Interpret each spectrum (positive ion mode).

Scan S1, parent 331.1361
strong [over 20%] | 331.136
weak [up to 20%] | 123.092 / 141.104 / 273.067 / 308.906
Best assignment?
Ion formula C13H24NaO8+; adduct and structure open. Another ion of the same compound would help confirm this. Elutes at 1.9 min.

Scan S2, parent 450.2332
strong [over 20%] | 155.070 / 433.207 [C20H33O10+ (loss of NH3)] / 434.210
weak [up to 20%] | 83.051 [C5H7O+] / 111.044 [C6H7O2+] / 129.056 [C6H9O3+] / 156.076 / 173.081 / 217.107 [C10H17O5+] / 218.113 / 261.136 / 389.180 [C18H29O9+ (loss of C2H7NO)] / 433.151 / 435.220
What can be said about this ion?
Likely 1,4,7,14,17,20-hexaoxacyclohexacosane-8,13,21,26-tetrone, O=C1CCCCC(=O)OCCOCCOC(=O)CCCCC(=O)OCCOCCO1 (C20H32O10, [M+NH4]+). Likely class: Carboxylic acids and derivatives. Confidence 0.74. Elutes at 1.9 min.
Possible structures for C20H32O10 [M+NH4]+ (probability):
- 1,4,7,14,17,20-hexaoxacyclohexacosane-8,13,21,26-tetrone, O=C1CCCCC(=O)OCCOCCOC(=O)CCCCC(=O)OCCOCCO1 (0.74)
- something else (0.26)

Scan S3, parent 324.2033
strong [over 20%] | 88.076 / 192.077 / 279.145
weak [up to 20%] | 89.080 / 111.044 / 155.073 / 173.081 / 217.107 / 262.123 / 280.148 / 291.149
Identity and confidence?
Precursor loses C2H7N to 279.145. Small ions: 88.076 C4H10NO+. Ranked ion formulas (unconfirmed): C14H30NO7+, score 0.09. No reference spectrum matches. Elutes at 1.9 min.

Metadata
Source: Homo sapiens
Mass spectrometer: Q Exactive
Study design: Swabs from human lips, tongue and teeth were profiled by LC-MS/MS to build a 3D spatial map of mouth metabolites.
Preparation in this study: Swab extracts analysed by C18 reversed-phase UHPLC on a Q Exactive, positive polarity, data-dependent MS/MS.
Material: mouth swab
Method: C18 RP-UHPLC, Q Exactive, positive mode
Title: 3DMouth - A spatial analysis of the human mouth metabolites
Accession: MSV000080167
